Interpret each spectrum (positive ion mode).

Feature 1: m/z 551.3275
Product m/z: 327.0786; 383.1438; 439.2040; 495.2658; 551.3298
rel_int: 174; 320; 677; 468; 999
Tentatively bis(2,4-ditert-butylphenyl) phenyl phosphate, CC(C)(C)c1ccc(OP(=O)(Oc2ccccc2)Oc2ccc(C(C)(C)C)cc2C(C)(C)C)c(C(C)(C)C)c1 (C34H47O4P, [M+H]+). Likely class: Organic phosphoric acids and derivatives. Elutes at 5.7 min.
Possible structures for C34H47O4P [M+H]+ (probability): bis(2,4-ditert-butylphenyl) phenyl phosphate, CC(C)(C)c1ccc(OP(=O)(Oc2ccccc2)Oc2ccc(C(C)(C)C)cc2C(C)(C)C)c(C(C)(C)C)c1: 0.55; not listed: 0.45
Assigned peaks: 551.3298: precursor; 495.2658: C30H40O4P+; 439.2040: C26H32O4P+; 327.0786: C18H16O4P+

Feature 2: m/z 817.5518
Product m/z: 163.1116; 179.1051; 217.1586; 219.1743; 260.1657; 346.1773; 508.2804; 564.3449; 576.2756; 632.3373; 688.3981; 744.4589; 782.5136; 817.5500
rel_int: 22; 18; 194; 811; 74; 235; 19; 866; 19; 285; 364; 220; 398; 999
C48H73N4O7+; most likely C48H69N3O7 as [M+NH4]+. No structure assigned. Likely class: Benzene and substituted derivatives. Elutes at 5.3 min.
Possible structures for C48H69N3O7 [M+NH4]+ (probability): CC(C)(C)c1cc(Cn2c(=O)n(Cc3cc(C(C)(C)C)c(O)c(C(C)(C)C)c3)c(=O)n(C(O)c3cc(C(C)(C)C)c(O)c(C(C)(C)C)c3)c2=O)cc(C(C)(C)C)c1O (in silico): 0.12; CC(C)(C)c1cc(Cn2c(=O)n(Cc3cc(C(C)(C)C)c(O)c(C(C)(C)C)c3)c(=O)n(Cc3cc(C(C)(C)C)c(O)c(C(C)(C)CO)c3)c2=O)cc(C(C)(C)C)c1O (in silico): 0.04; not listed: 0.84
Assigned peaks: 817.5500: precursor; 782.5136: C48H68N3O6+; 744.4589: C44H62N3O7+; 688.3981: C40H54N3O7+; 564.3449: C33H46N3O5+; 260.1657: C16H22NO2+; 219.1743: C15H23O+; 217.1586: C15H21O+

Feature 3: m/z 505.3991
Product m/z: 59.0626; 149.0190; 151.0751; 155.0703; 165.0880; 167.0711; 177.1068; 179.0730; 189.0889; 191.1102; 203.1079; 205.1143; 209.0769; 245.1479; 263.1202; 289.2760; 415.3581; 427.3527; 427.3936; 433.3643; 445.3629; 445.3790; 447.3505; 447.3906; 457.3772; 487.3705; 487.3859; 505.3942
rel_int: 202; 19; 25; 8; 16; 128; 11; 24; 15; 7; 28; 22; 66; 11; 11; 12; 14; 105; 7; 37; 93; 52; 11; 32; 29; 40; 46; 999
Mass differences fit H2O to 487.3859. Small ions: 167.0711 C9H11O3+. No formula scored well. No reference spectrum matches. Elutes at 5.5 min.

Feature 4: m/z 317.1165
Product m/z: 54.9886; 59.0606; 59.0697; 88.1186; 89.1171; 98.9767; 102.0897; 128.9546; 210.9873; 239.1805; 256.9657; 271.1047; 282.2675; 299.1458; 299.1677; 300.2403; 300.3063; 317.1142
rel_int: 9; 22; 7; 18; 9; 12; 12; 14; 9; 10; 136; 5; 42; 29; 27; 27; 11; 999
Best ion formula, uncertain: C16H22KO4+. Another ion of the same compound would help confirm this. Elutes at 5.3 min.

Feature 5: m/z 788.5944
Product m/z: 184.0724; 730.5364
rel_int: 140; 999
Best ion formula, uncertain: C42H83N3O8P+. Elutes at 5.7 min.
Possible structures for C42H82N3O8P [M+H]+ (probability): CCCCCCCCCCCCCCCC(=O)OCC(COP(=O)([O-])OCC[N+](C)(C)C)OC(=O)CCCCCCCCCCCCC1(CCCC)N=N1: 0.14; CCCCCCCCCCCCCCCCCC(=O)OCC(COP(=O)([O-])OCC[N+](C)(C)C)OC(=O)CCCCCCCCCCC1(CCCC)N=N1: 0.05; CCCCCCCCCCCCCCCCCC(=O)OCC(COP(=O)([O-])OCC[N+](C)(C)C)OC(=O)CCCCC1(CCCCCCCCCC)N=N1: 0.03; not listed: 0.78
Assigned peaks: 730.5364: C40H77NO8P+

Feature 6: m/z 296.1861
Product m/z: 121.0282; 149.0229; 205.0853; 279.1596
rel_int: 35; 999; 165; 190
Tentatively Dibutyl phthalate, CCCCOC(=O)c1ccccc1C(=O)OCCCC or a related isomer (C16H22O4, [M+NH4]+). Likely class: Benzene and substituted derivatives. Elutes at 5.5 min.
Possible structures for C16H22O4 [M+NH4]+ (probability): Dibutyl phthalate, CCCCOC(=O)c1ccccc1C(=O)OCCCC: 0.53; Diisobutyl phthalate, CC(C)COC(=O)c1ccccc1C(=O)OCC(C)C: 0.03; not listed: 0.44
Assigned peaks: 279.1596: C16H23O4+; 149.0229: C8H5O3+

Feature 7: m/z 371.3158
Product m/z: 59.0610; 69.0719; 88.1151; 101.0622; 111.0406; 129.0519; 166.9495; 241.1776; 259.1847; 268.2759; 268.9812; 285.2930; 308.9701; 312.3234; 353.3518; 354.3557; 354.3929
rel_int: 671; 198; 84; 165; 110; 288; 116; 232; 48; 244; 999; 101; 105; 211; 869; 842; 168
Ion formula C22H43O4+; adduct and structure open. This scan alone may not settle the call. Elutes at 5.2 min.

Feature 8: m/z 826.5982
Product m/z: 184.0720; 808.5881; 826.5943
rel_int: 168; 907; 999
Probably PC 38:4;O, C46H84NO9P, as [M+H]+. Elutes at 5.3 min.
Assigned peaks: 826.5943: precursor; 808.5881: C46H83NO8P+; 184.0720: C9H12O4+•

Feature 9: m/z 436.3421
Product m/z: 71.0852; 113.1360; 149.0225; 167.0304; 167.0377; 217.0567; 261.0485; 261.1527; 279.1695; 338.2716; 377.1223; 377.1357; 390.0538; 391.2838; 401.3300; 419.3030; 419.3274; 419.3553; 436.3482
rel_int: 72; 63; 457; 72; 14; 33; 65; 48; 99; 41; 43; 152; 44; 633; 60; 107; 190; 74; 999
Mass differences fit C2H7N to 391.2838. Small ions: 71.0852 C5H11+. No formula scored well. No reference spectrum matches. Elutes at 5.5 min.

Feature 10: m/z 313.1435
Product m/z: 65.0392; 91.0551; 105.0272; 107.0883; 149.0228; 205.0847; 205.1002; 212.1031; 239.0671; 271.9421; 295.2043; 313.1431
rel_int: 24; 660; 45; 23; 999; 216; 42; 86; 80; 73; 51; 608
[M+H]+ of C19H20O4; probably Benzyl butyl phthalate, CCCCOC(=O)c1ccccc1C(=O)OCc1ccccc1 or a near isomer. Likely class: Benzene and substituted derivatives. Elutes at 5.4 min.
Possible structures for C19H20O4 [M+H]+ (probability): Benzyl butyl phthalate, CCCCOC(=O)c1ccccc1C(=O)OCc1ccccc1: 0.71; not listed: 0.29
Assigned peaks: 313.1431: precursor; 205.1002: C16H13+; 205.0847: C12H13O3+; 149.0228: C8H5O3+; 91.0551: C7H7+

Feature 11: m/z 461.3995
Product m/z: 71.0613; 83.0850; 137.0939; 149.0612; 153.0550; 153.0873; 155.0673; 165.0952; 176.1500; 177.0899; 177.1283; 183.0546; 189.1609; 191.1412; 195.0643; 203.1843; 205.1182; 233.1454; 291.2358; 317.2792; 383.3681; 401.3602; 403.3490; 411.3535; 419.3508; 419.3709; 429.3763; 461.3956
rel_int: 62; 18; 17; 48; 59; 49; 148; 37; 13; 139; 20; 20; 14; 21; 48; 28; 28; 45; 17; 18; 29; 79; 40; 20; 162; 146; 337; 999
Ion formula C30H53O3+; adduct and structure open. This scan alone may not settle the call. Elutes at 5.2 min.

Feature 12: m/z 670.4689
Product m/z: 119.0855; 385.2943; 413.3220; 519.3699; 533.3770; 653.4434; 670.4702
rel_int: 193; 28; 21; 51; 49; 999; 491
C40H64NO7+; most likely C40H60O7 as [M+NH4]+. No structure assigned. Elutes at 5.5 min.
Possible structures for C40H60O7 [M+NH4]+ (probability): CCCCCCCCCCCCCCCCCC(=O)OCC(O)C1OC(c2ccc(C)cc2)OC2COC(c3ccc(C)cc3)OC21: 0.30; CCCCCCCCCCCCCCCCCC(=O)OCC(O)C1OC(c2ccc(C)c(C)c2)OC2COC(c3ccccc3)OC21 (in silico): 0.03; CCCCCCCCCCCCCCCC(=O)OCC(O)C1OC(c2ccc(CC)cc2)OC2COC(c3ccc(CC)cc3)OC21 (in silico): 0.03; not listed: 0.64
Assigned peaks: 670.4702: precursor; 653.4434: C40H61O7+; 119.0855: C9H11+

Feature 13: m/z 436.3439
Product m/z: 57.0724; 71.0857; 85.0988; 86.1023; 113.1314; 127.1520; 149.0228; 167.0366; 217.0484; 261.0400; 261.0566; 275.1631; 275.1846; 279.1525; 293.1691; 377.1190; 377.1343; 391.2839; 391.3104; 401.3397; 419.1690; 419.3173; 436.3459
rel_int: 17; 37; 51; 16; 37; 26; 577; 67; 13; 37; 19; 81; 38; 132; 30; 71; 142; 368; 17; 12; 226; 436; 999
Mass differences fit NH3 to 419.3173, C2H7N to 391.2839. Small ions: 113.1314 C8H17+, 71.0857 C5H11+. No formula scored well. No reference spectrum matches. Elutes at 5.2 min.

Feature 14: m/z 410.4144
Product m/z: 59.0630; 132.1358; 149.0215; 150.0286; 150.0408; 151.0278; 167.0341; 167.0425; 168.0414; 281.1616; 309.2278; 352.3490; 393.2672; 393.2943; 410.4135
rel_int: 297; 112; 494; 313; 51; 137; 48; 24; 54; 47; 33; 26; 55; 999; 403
Best ion formula, uncertain: C25H52N3O+. This scan alone may not settle the call. Much of the strong signal is not assigned to this ion. Elutes at 5.3 min.

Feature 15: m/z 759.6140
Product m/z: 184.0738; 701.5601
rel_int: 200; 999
Best ion formula, uncertain: C44H85N2NaO4P+. This scan alone may not settle the call. Elutes at 5.4 min.
Assigned peaks: 701.5601: C42H79NaO4P+

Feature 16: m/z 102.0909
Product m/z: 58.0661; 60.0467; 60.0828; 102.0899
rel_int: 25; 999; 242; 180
Best ion formula, uncertain: C5H12NO+. Much of the strong signal is not assigned to this ion. Elutes at 5.4 min.

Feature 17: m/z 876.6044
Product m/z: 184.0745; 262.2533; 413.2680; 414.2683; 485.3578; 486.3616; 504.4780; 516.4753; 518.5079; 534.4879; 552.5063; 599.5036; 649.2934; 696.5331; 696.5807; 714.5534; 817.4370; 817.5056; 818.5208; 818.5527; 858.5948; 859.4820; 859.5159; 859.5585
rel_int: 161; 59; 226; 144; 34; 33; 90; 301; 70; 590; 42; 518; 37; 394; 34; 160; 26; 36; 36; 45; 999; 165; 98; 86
A weak lead: Hex2Cer 34:2;O3, C46H85NO14, [M+H]+. Elutes at 5.2 min.
Assigned peaks: 858.5948: C46H84NO13+; 714.5534: C40H76NO9+; 696.5331: C44H72O6+•; 534.4879: C34H64NO3+; 516.4753: C34H62NO2+; 504.4780: C33H62NO2+; 414.2683: C18H40NO9+; 413.2680: C26H37O4+; 262.2533: C18H32N+; 184.0745: C12H10NO+

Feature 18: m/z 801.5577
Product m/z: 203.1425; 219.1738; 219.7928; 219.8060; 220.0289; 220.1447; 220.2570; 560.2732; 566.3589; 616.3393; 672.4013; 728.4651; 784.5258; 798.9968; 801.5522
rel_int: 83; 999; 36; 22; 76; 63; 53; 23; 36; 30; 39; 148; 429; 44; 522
Tentatively Irganox 3114, CC(C)(C)c1cc(Cn2c(=O)n(Cc3cc(C(C)(C)C)c(O)c(C(C)(C)C)c3)c(=O)n(Cc3cc(C(C)(C)C)c(O)c(C(C)(C)C)c3)c2=O)cc(C(C)(C)C)c1O (C48H69N3O6, [M+NH4]+). Likely class: Benzene and substituted derivatives. Elutes at 5.7 min.
Possible structures for C48H69N3O6 [M+NH4]+ (probability): Irganox 3114, CC(C)(C)c1cc(Cn2c(=O)n(Cc3cc(C(C)(C)C)c(O)c(C(C)(C)C)c3)c(=O)n(Cc3cc(C(C)(C)C)c(O)c(C(C)(C)C)c3)c2=O)cc(C(C)(C)C)c1O: 0.66; not listed: 0.34
Assigned peaks: 801.5522: precursor; 784.5258: C48H70N3O6+; 728.4651: C44H62N3O6+; 220.1447: C12H18N3O+; 219.1738: C15H23O+; 203.1425: C14H19O+

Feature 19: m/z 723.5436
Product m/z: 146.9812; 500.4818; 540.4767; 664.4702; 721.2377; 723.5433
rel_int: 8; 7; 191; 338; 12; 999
A weak lead: SM 34:2;O2, C39H77N2O6P, [M+Na]+. Elutes at 5.3 min.
Assigned peaks: 723.5433: precursor; 664.4702: C36H68NNaO6P+

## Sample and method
Organism or sample type: Mus musculus
Sample: time: 24 weeks of age; material: plasma; strain: C57BL/6; treatment: high-fat diet plus streptozotocin
Dataset: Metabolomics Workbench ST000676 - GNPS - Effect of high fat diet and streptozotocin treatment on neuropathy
